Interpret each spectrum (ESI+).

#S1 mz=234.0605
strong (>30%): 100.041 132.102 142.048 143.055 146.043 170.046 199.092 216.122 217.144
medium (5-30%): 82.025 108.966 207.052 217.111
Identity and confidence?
Ion formula probably C8H12NO7+. This spectrum alone may not be enough to confirm it. Eluted at 60 s.

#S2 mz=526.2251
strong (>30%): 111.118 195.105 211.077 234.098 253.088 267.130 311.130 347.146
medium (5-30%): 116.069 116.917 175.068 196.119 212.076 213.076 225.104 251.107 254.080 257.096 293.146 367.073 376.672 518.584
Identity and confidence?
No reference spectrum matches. Formula: undetermined. Small ions: 116.069 C5H10NO2+, 111.118 C8H15+. Eluted at 144 s.

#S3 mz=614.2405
strong (>30%): 156.811 167.076 169.053 181.046 201.049 226.078 231.060 233.081 [C13H13O4+] 245.080 [C14H13O4+] 249.097 [C10H17O7+] 263.056 [C13H11O6+] 263.901 270.275 293.044 [C17H9O5+] 387.144 [C21H23O7+] 417.166 [C26H25O5+ (C2H15NO9 lost)] 435.171 [C15H31O14+ (C13H9N lost)] 436.168 [C14H30NO14+ (C14H10 lost)] 456.127 507.171 [C21H31O14+ (C7H9N lost)] 569.164 611.129
What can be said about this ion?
Ion formula probably C28H40NO14+. This scan alone may not settle the call. Eluted at 176 s.

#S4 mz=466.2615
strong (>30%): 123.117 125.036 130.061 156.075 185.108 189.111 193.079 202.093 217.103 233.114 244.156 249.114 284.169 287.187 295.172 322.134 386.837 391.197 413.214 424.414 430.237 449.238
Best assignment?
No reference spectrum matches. Formula: undetermined. Mass differences fit 2 H2O to 430.237. Small ions: 123.117 C9H15+. Eluted at 232 s.

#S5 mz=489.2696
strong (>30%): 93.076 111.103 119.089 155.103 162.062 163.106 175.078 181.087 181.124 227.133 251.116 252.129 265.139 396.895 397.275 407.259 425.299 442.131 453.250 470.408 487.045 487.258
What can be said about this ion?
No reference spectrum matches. Formula: undetermined. Mass differences fit 2 H2O to 453.250. Small ions: 163.106 C6H15N2O3+. Eluted at 263 s.

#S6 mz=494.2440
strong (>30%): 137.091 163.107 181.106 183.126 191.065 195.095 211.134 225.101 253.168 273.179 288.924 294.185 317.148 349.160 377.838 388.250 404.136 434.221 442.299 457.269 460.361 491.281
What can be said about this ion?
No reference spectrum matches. Formula: undetermined. Mass differences fit C2H4O2 to 434.221. Small ions: 163.107 C6H15N2O3+. Eluted at 294 s.

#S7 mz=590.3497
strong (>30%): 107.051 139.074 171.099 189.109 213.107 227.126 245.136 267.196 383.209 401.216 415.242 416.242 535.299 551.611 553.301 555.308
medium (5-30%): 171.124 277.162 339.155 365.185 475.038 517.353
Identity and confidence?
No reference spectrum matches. Formula: undetermined. Mass differences fit H2O + NH3 to 555.308. Eluted at 311 s.

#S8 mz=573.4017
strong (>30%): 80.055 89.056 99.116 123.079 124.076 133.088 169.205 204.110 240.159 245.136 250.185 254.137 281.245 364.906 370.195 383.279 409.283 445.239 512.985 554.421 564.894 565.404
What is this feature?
Ion formula probably C31H57O9+. This ion alone may not settle the call. Some main peaks are unassigned, so the spectrum may be mixed. Eluted at 400 s.

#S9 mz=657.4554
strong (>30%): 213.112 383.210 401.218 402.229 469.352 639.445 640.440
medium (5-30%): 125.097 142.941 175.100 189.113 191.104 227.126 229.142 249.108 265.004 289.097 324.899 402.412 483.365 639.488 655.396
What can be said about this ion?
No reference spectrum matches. Ranked ion formulas (unconfirmed): C35H66N2O7P+ (77% of fragment height). Mass differences fit H2O to 639.445. Small ions: 125.097 C8H13O+. Eluted at 501 s.

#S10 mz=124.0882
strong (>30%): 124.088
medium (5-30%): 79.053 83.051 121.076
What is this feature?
Ion formula probably C6H10N3+. This scan alone may not settle the call. Eluted at 533 s.

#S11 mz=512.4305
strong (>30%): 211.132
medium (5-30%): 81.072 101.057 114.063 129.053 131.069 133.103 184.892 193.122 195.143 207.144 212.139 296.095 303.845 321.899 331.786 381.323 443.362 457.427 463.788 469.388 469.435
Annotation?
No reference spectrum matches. Ranked ion formulas (unconfirmed): C30H58NO5+ (46% of fragment height). Eluted at 548 s.

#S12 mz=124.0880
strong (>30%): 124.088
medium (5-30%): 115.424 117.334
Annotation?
Ion formula probably C6H10N3+. This scan alone may not settle the call. Eluted at 566 s.

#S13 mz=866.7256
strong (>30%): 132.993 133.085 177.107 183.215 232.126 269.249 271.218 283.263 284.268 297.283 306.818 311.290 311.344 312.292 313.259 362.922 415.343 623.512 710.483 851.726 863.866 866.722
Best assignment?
Ion formula probably C55H96NO6+. Some main peaks are unassigned, so the spectrum may be mixed. Eluted at 579 s.

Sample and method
Organism or sample type: Homo sapiens
Instrument: maXis
Study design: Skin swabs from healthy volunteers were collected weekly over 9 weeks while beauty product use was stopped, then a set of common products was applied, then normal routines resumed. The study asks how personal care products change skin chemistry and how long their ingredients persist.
Treatment: common beauty products applied
Time: week 5.5
Material: skin swab, Foot
Clinical group: healthy
Method: C18 positive ESI, maXis Q-TOF
Project: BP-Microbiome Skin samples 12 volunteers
